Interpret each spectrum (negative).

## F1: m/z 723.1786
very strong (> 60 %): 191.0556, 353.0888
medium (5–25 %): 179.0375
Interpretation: Best ion formula, uncertain: C32H35O19-. (p = 0.64). It comes off at 82 s. Energy setting: 30.
Peak formulas, by exact mass: 191.0556 C7H11O6-; 353.0888 C16H17O9-

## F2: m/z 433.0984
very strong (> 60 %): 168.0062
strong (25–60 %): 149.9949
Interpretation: Best ion formula, uncertain: C17H21O13-. (p = 0.67). It comes off at 83 s. Energy setting: 30.
Peak formulas, by exact mass: 168.0062 C7H4O5-•

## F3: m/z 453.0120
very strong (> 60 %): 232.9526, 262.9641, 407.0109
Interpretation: Likely inorganic or metal-containing ion. (p = 0.80). It comes off at 84 s. Energy setting: 30.

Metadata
Source: Ipomoea batatas
MS platform: Shimadzu LCMS-9030
Study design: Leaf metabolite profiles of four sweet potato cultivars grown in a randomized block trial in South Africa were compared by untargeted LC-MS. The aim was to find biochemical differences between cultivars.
Method: reversed-phase C18, negative mode, Shimadzu LCMS-9030 qTOF
Strain: Bellevue
Extract: 80% methanol
Material: leaves
Sample: chromatography: Reversed phase; Shim pack Velox C18 (100 x 2.1 mm, 2.7 um)
Study: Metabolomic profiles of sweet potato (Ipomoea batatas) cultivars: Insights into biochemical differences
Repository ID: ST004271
